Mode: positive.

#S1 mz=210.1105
strong (>30%): 103.055 [C8H7+ (CH10NNaO3 lost)] 120.081 [C8H10N+ (CH7NaO3 lost)]
medium (5-30%): 94.064 107.049 [C7H7O+ (C2H10NNaO2 lost)] 109.062 [C5H10NaO+ (C4H7NO2 lost)] 110.061 [C6H8NO+ (C3H9NaO2 lost)] 120.056 121.086 124.077 [C7H10NO+ (C2H7NaO2 lost)] 151.112 164.108
C9H17NNaO3+; most likely C9H17NO3 as [M+Na]+. No structure assigned. Another ion of the same compound would help confirm this. (p = 0.75). Eluted at 182 s.

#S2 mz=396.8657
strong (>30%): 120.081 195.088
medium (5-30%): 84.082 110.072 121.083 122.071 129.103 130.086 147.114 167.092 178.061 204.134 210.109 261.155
By mass alone: 129.103 C6H13N2O+, 122.071 C6H8N3+, 120.081 C8H10N+, 84.082 C5H10N+. No confident formula. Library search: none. Eluted at 194 s.

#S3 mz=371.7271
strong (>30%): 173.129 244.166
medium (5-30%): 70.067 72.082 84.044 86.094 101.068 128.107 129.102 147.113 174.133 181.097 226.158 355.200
By mass alone: 147.113 C6H15N2O2+, 84.044 C4H6NO+. No confident formula. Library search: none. Eluted at 130 s.

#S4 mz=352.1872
strong (>30%): 120.082 [C8H10N+] 159.113 [C7H15N2O2+ (C10H11NO3 lost)]
medium (5-30%): 70.066 [C4H8N+] 72.081 [C4H10N+] 84.080 [C5H10N+] 86.098 114.090 129.104 130.066 [C9H8N+] 130.088 152.073 160.117 166.089 183.150 [C10H19N2O+ (C7H7NO4 lost)]
[M+H]+ of C17H25N3O5; a weak lead is Val-Ser-Phe, CC(C)C(N)C(=O)NC(CO)C(=O)NC(Cc1ccccc1)C(=O)O or something close to it. (p = 0.52). Eluted at 169 s.

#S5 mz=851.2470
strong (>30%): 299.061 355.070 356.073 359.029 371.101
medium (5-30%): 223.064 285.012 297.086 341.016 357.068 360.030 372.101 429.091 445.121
Reads as siloxane background ion. (p = 0.95). Eluted at 621 s.

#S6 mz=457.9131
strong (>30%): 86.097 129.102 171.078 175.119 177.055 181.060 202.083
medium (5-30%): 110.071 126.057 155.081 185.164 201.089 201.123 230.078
By mass alone: 110.071 C5H8N3+, 86.097 C5H12N+. No confident formula. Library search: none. Eluted at 166 s.

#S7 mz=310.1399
strong (>30%): 120.081 [C8H10N+ (C6H10N2O5 lost)] 207.113 [C11H15N2O2+ (C3H5NO3 lost)]
medium (5-30%): 87.056 [C3H7N2O+] 110.071 119.075 121.084 136.077 [C8H10NO+ (C6H10N2O4 lost)] 144.080 [C10H10N+ (C4H10N2O5 lost)] 162.092 [C10H12NO+ (C4H8N2O4 lost)]
weak (<5%): 163.093
[M+H]+ of C14H19N3O5; probably Ser-Phe-Gly, NC(CO)C(=O)NC(Cc1ccccc1)C(=O)NCC(=O)O or a near isomer. Class: Polypeptides. (p = 0.74). Eluted at 60 s.
Structure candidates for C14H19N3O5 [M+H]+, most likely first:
- Ser-Phe-Gly, NC(CO)C(=O)NC(Cc1ccccc1)C(=O)NCC(=O)O: 0.74
- none of these: 0.26

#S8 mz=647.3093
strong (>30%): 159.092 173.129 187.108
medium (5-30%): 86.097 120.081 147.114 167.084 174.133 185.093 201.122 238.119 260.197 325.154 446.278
By mass alone: 159.092 C10H11N2+, 120.081 C8H10N+, 86.097 C5H12N+. No confident formula. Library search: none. Eluted at 221 s.

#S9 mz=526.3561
strong (>30%): 455.300 [C29H43O2S+ (H9NO3 lost)] 473.309 [C29H45O3S+ (2 H2O + NH3 lost)] 526.356 [C29H52NO5S+ precursor]
medium (5-30%): 179.067 213.164 [C16H21+] 398.204 409.295 411.220 [C22H35O5S+ (C7H17N lost)] 427.270 [C27H39O2S+ (C2H13NO3 lost)] 437.288 [C29H41OS+ (H11NO4 lost)] 456.306 474.310 490.343 508.347 [C29H50NO4S+ (H2O lost)]
[M+H]+ of C29H51NO5S; a weak lead is CSCCC(NCCCC(C)C1CCC2C3C(O)CC4CC(O)CCC4(C)C3CC(O)C12C)C(=O)O or something close to it. (p = 0.52). Eluted at 290 s.

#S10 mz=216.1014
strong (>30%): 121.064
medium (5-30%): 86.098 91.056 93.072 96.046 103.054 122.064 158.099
By mass alone: 103.054 C8H7+. Ranked ion formulas (unconfirmed): C13H14NO2+, score 0.43. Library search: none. Eluted at 45 s.

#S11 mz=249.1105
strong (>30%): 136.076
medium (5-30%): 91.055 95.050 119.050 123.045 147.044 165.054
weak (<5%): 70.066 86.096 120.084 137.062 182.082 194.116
Ion formula C12H18NaO4+; adduct and structure open. Another ion of the same compound would help confirm this. Some main peaks are unassigned, so the spectrum may be mixed. Eluted at 174 s.

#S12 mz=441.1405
strong (>30%): 177.055 [C10H9O3+]
medium (5-30%): 120.081 129.103 137.060 [C8H9O2+] 145.030 [C9H5O2+] 178.059 179.071 [C10H11O3+]
weak (<5%): 72.082 86.099 110.071 116.071 173.091 180.074
Tentative composition C20H25O11+. (p = 0.70). Eluted at 171 s.
Structure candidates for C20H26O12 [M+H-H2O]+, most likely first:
- COc1cc(C=CC(=O)OC2C(OCC3OC(O)C(O)C3O)OC(CO)C2O)ccc1O: 0.07
- COc1cc(C=CC(=O)OC2C(OCC(O)C(O)C(O)C=O)OC(CO)C2O)ccc1O: 0.05
- COc1cc(C=CC(=O)OCC2OC(OC3C(O)COC(O)C3O)C(O)C2O)ccc1O: 0.04
- COc1cc(C=CC(=O)OCC2OC(O)C(OC3OCC(O)C(O)C3O)C2O)ccc1O: 0.04
- 2'-(E)-Feruloyl-3-(arabinosylxylose), COc1cc(C=CC(=O)OC2C(OC3C(O)COC(O)C3O)OC(CO)C2O)ccc1O: 0.03
- none of these: 0.77

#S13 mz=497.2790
strong (>30%): 441.218 [C24H35NaO4P+ (C4H8 lost)] 497.281 [C28H43NaO4P+ precursor]
medium (5-30%): 442.219
weak (<5%): 363.170 [C18H29NaO4P+ (C10H14 lost)]
[M+Na]+ of C28H43O4P; best candidate, uncertain: bis(2,4-ditert-butylphenyl) hydrogen phosphate, CC(C)(C)c1ccc(OP(=O)(O)Oc2ccc(C(C)(C)C)cc2C(C)(C)C)c(C(C)(C)C)c1. Class: Organic phosphoric acids and derivatives. Another ion of the same compound would help confirm this. (p = 0.53). Eluted at 495 s.

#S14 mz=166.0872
strong (>30%): 103.055 [C8H7+ (CH5NO2 lost)] 120.082 [C8H10N+ (CH2O2 lost)]
medium (5-30%): 77.038 [C6H5+ (C3H7NO2 lost)] 84.960 93.071 105.046 121.083
weak (<5%): 79.054 [C6H7+ (C3H5NO2 lost)] 104.061 120.047 160.042
[M+H]+ of C9H11NO2; probably Phenylalanine, NC(Cc1ccccc1)C(=O)O or a near isomer. Class: Carboxylic acids and derivatives. (p = 0.72). Eluted at 179 s.
Structure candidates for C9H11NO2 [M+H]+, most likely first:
- Phenylalanine, NC(Cc1ccccc1)C(=O)O: 0.46
- none of these: 0.54

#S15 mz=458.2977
strong (>30%): 86.097 [C5H12N+] 117.103 [C5H13N2O+] 194.082 [C10H12NO3+] 228.133 341.219 [C16H29N4O4+ (C5H11NO2 lost)]
medium (5-30%): 72.081 [C4H10N+] 145.062 [C5H9N2O3+] 196.145 [C10H18N3O+] 197.130 [C10H17N2O2+] 211.110 [C10H15N2O3+] 214.158 215.144 [C15H19O+] 229.137 231.170 [C11H23N2O3+]
C21H40N5O6+; most likely C21H39N5O6 as [M+H]+. No structure assigned. (p = 0.96). Eluted at 184 s.
Structure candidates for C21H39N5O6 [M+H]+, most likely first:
- CC(C)CC(NC(=O)C(CCC(N)=O)NC(=O)C(N)C(C)C)C(=O)NC(C(=O)O)C(C)C (in silico): 0.11
- CCC(C)C(NC(=O)C(CCC(N)=O)NC(=O)C(N)C(C)C)C(=O)NC(C(=O)O)C(C)C (in silico): 0.03
- none of these: 0.86

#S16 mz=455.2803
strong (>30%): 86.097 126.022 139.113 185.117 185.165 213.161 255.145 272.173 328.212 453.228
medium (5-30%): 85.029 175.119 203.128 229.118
By mass alone: 139.113 C9H15O+, 86.097 C5H12N+, 85.029 C4H5O2+. No confident formula. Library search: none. Eluted at 179 s.

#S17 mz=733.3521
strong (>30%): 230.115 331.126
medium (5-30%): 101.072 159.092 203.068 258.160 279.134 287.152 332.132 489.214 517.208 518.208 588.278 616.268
By mass alone: 159.092 C10H11N2+, 101.072 C4H9N2O+. No confident formula. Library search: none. Eluted at 207 s.

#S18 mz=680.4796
strong (>30%): 495.267 [C30H40O4P+ (C12H27N lost)] 496.270 551.333 [C34H48O4P+ (C8H19N lost)] 552.328 [C33H47NO4P+ (C9H20 lost)] 607.394 [C38H56O4P+ (C4H11N lost)] 608.395 663.454 [C42H64O4P+ (NH3 lost)]
medium (5-30%): 254.855 609.400 664.455 [C41H63NO4P+ (CH4 lost)] 677.460
Tentative composition C42H67NO4P+. Class: Organic phosphoric acids and derivatives. (p = 0.86). Eluted at 675 s.

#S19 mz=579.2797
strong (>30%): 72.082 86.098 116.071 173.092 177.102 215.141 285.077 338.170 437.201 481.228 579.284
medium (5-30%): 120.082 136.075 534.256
By mass alone: 173.092 C7H13N2O3+, 120.082 C8H10N+, 116.071 C5H10NO2+. No confident formula. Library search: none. Eluted at 186 s.

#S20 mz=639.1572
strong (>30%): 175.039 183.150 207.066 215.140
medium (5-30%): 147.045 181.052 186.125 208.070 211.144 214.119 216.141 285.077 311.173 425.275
Ion formula C28H31O17+; adduct and structure open. This scan alone may not settle the call. Some main peaks are unassigned, so the spectrum may be mixed. Eluted at 209 s.

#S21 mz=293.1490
strong (>30%): 144.081 [C10H10N+ (C5H11NO4 lost)]
medium (5-30%): 107.050 [C7H7O+ (C8H14N2O3 lost)] 120.081 [C8H10N+ (C7H11NO4 lost)] 136.076 [C8H10NO+ (C7H11NO3 lost)] 145.083 146.062 156.080 185.109 [C12H13N2+ (C3H8O4 lost)] 188.072 [C11H10NO2+ (C4H11NO2 lost)]
weak (<5%): 84.044 [C4H6NO+] 119.049 [C8H7O+ (C7H14N2O3 lost)] 130.066 [C9H8N+ (C6H13NO4 lost)] 159.091 189.070
Tentative composition C15H21N2O4+. (p = 0.66). Eluted at 93 s.
Structure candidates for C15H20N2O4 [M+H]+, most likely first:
- NCCc1cn(C2OC(CO)C(O)C2O)c2ccccc12 (in silico): 0.15
- none of these: 0.85

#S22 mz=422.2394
strong (>30%): 110.072 [C5H8N3+] 244.165 [C11H22N3O3+ (C9H10N2O2 lost)]
medium (5-30%): 70.065 [C4H8N+] 84.081 [C5H10N+] 86.097 [C5H12N+] 120.081 [C8H10N+] 129.102 [C6H13N2O+] 130.087 [C6H12NO2+] 147.114 [C6H15N2O2+] 213.125 [C10H17N2O3+] 226.155 [C11H20N3O2+ (C9H12N2O3 lost)] 296.136 [C12H18N5O4+ (C8H14O lost)] 325.157 [C19H21N2O3+ (CH11N3O2 lost)] 334.185
Tentative composition C20H32N5O5+. Another ion of the same compound would help confirm this. (p = 0.51). Eluted at 173 s.

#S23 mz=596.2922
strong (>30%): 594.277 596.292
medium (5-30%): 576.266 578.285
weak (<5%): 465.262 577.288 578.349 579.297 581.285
Tentative composition C26H46NO14+. This scan alone may not settle the call. Eluted at 307 s.

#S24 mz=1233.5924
strong (>30%): 109.029 [C6H5O2+] 169.050 [C8H9O4+] 421.349 [C30H45O+]
medium (5-30%): 127.041 139.038 141.019 [C6H5O4+] 163.059 204.086 229.070 289.092 [C12H17O8+] 366.143 [C29H18+•] 439.359 [C30H47O2+] 457.368 [C30H49O3+] 458.373
C59H93O27+; most likely C59H92O27 as [M+H]+. No structure assigned. Class: Organooxygen compounds. (p = 0.86). Eluted at 287 s.
Structure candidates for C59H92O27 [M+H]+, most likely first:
- CC(=O)OCC1OC(OC2C(O)COC(OC3C(O)C(C)(C)CC4C5=CCC6C7(C)CCC(OC8OC(C(=O)O)C(O)C(O)C8OC8OC(CO)C(O)C(O)C8O)C(C)(CO)C7CCC6(C)C5(C)CCC43C)C2O)C(O)C(OC(C)=O)C1OC(C)=O (in silico): 0.12
- CC(=O)OCC1OC(OC2C(O)COC(OC3C(O)C(C)(C)CC4C5=CCC6C7(C)CCC(OC8OC(C(=O)O)C(O)C(O)C8OC8OC(CO)C(O)C(O)C8O)C(C)(CO)C7CCC6(C)C5(C)CCC43C)C2O)C(OC(C)=O)C(OC(C)=O)C1O (in silico): 0.05
- none of these: 0.83

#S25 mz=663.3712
strong (>30%): 185.130 [C9H17N2O2+] 203.033 [C9H5N3O3+•] 229.047 279.135 455.078 622.031
medium (5-30%): 70.067 175.042 207.065 [C11H11O4+] 207.113 [C11H15N2O2+] 229.156 [C11H21N2O3+] 275.038 [C6H7N6O7+] 280.137 298.215
C32H51N6O9+; most likely C32H50N6O9 as [M+H]+. No structure assigned. This scan alone may not settle the call. (p = 0.77). Eluted at 207 s.

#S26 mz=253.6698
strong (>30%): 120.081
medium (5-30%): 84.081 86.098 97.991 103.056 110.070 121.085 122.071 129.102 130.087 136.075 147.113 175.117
No confident formula. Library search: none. Eluted at 160 s.

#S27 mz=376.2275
strong (>30%): 86.098 104.054 [C4H10NS+] 120.082 [C8H10N+] 172.116 [C9H18NS+] 217.138 [C10H21N2OS+ (C7H13NO3 lost)]
medium (5-30%): 70.067 98.097 [C6H12N+] 105.059 110.071 [C5H8N3+] 143.120 173.122 218.139 233.166 [C14H21N2O+ (C3H13NO3S lost)] 245.187 [C12H25N2O3+ (C5H9NOS lost)]
Tentative composition C17H34N3O4S+. (p = 0.51). Eluted at 203 s.
Structure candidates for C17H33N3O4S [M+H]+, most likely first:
- Met-Leu-Leu, CSCCC(N)C(=O)NC(CC(C)C)C(=O)NC(CC(C)C)C(=O)O: 0.08
- Met-Ile-Leu, CCC(C)C(NC(=O)C(N)CCSC)C(=O)NC(CC(C)C)C(=O)O: 0.06
- none of these: 0.86

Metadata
Sample origin: Acinonyx jubatus
Mass spectrometer: maXis
Health: healthy
Material: feces
Dataset: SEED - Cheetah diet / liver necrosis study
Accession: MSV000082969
